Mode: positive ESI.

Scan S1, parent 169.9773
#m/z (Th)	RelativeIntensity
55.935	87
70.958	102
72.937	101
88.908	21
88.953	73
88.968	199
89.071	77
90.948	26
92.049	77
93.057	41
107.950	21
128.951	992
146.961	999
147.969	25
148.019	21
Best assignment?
Reads as inorganic or metal-containing ion. Retention time: 258 s.

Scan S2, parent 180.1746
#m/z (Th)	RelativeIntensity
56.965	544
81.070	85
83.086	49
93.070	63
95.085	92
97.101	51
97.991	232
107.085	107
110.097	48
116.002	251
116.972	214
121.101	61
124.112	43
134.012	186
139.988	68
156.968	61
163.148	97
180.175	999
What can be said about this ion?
Ion formula C12H22N+; adduct and structure open. A better scan would help confirm this. Some main peaks are unassigned, so the spectrum may be mixed. Retention time: 259 s.

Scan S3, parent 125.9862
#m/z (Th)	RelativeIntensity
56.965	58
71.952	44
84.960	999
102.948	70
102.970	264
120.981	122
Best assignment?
Probably not a sample metabolite as such: calcium adduct ion, CaC3H4NO2+. Retention time: 259 s.

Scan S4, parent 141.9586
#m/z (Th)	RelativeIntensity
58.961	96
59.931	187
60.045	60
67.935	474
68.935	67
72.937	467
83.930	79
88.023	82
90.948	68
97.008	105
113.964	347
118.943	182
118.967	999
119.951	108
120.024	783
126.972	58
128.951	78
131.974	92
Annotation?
Reads as inorganic or metal-containing ion. Retention time: 260 s.

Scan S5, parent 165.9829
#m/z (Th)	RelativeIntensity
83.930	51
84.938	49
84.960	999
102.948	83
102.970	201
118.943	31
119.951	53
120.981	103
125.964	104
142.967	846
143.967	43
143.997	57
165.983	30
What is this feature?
Reads as inorganic or metal-containing ion. Retention time: 261 s.

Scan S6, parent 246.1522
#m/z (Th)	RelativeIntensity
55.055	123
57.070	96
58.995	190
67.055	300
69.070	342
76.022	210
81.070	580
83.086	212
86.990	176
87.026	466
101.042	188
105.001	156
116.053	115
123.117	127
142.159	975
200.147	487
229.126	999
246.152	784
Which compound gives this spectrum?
Likely 2-octyl-1,3-thiazolidine-4-carboxylic acid, CCCCCCCCC1NC(C(=O)O)CS1 (C12H23NO2S, [M+H]+). Retention time: 261 s.
Structure candidates for C12H23NO2S [M+H]+, most likely first: 2-octyl-1,3-thiazolidine-4-carboxylic acid, CCCCCCCCC1NC(C(=O)O)CS1 (0.70) | not listed (0.30)
Annotated peaks: 246.152: C12H24NO2S+ (precursor) | 229.126: C12H21O2S+ (NH3 lost) | 200.147: C11H22NS+ (CH2O2 lost) | 142.159: C9H20N+ | 123.117: C9H15+ | 116.053: C5H10NS+ | 105.001: C3H5O2S+ | 101.042: C5H9S+ | 87.026: C4H7S+ | 86.990: C3H3OS+ | 83.086: C6H11+ | 81.070: C6H9+ | 76.022: C2H6NS+ | 69.070: C5H9+ | 67.055: C5H7+ | 58.995: C2H3S+ | 57.070: C4H9+ | 55.055: C4H7+

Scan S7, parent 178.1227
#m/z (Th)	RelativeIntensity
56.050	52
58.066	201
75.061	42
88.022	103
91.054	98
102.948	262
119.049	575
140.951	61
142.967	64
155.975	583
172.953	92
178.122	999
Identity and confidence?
Ion formula C11H16NO+; adduct and structure open. Retention time: 262 s.

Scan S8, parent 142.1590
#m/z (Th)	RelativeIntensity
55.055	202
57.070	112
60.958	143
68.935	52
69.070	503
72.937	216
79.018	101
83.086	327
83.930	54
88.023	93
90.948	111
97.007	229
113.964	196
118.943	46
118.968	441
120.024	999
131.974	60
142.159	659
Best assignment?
Ion formula C9H20N+; adduct and structure open. Some main peaks are unassigned, so the spectrum may be mixed. Retention time: 263 s.

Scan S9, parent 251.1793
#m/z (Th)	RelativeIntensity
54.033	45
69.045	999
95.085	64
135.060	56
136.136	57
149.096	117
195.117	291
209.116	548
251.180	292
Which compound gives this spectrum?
Ion formula C19H23+; adduct and structure open. May be an in-source fragment. Some main peaks are unassigned, so the spectrum may be mixed. Retention time: 264 s.

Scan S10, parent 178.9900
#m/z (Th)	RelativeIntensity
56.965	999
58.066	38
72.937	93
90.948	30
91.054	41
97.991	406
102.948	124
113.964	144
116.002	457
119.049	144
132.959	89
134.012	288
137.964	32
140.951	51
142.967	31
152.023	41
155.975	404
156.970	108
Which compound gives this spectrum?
Reads as inorganic or metal-containing ion. Retention time: 266 s.

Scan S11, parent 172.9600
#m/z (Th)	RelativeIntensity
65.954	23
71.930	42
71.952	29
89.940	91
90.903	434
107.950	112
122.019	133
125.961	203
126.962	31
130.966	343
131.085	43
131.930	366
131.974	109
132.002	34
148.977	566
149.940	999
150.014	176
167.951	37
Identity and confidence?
Reads as inorganic or metal-containing ion. Retention time: 268 s.

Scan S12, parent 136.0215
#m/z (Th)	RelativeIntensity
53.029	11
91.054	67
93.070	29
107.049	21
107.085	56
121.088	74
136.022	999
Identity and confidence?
Tentative composition C7H6NS+. Retention time: 271 s.

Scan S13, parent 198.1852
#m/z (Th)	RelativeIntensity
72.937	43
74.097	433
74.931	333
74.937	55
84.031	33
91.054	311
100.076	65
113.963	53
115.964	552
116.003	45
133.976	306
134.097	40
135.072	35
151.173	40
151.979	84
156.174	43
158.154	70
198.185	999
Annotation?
Tentative composition C12H24NO+. A better scan would help confirm this. Retention time: 274 s.

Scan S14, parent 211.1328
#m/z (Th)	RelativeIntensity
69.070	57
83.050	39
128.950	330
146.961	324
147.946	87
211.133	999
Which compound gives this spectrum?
Tentative composition C12H19O3+. The call may need more than this one scan. Retention time: 274 s.

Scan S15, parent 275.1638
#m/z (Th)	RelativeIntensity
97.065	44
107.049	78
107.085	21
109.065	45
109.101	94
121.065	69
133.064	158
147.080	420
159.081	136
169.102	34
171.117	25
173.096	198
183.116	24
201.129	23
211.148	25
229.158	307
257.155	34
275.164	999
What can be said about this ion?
[M+H]+ of C17H22O3; best candidate, uncertain: Podocarpic acid, CC1(C(=O)O)CCCC2(C)c3cc(O)ccc3CCC12. Retention time: 275 s.
Structure candidates for C17H22O3 [M+H]+, most likely first: Podocarpic acid, CC1(C(=O)O)CCCC2(C)c3cc(O)ccc3CCC12 (0.64) | 13-Hydroxy-8,11,13-podocarpatrien-18-oic acid, CC1(C(=O)O)CCCC2(C)c3ccc(O)cc3CCC12 (0.09) | CC12CCC(=O)C=C1CCC1C2=CCCC1(C)C(=O)O (0.07) | not listed (0.20)
Annotated peaks: 275.164: C17H23O3+ (precursor) | 229.158: C16H21O+ (CH2O2 lost) | 211.148: C16H19+ (CH2O2 + H2O lost) | 183.116: C14H15+ (C3H8O3 lost) | 173.096: C12H13O+ | 171.117: C13H15+ | 169.102: C13H13+ | 159.081: C11H11O+ | 147.080: C10H11O+ | 133.064: C9H9O+ | 121.065: C8H9O+ | 109.101: C8H13+ | 109.065: C7H9O+ | 107.085: C8H11+ | 107.049: C7H7O+ | 97.065: C6H9O+

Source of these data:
Organism or sample type: Rattus norvegicus
Mass spectrometer: Q Exactive
Preparation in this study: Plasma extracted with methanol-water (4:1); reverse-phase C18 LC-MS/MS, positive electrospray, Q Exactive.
Strain: Sprague-Dawley
Time: day 60
Light cycle: circadian disruption
Material: blood plasma
Treatment: prebiotic diet
Method: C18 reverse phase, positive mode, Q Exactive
Latitude and longitude as deposited: 40.10 N, 102.50 W
Extract: methanol-water (4:1)
Project: ONR Primary - Rat - plasma
Accession: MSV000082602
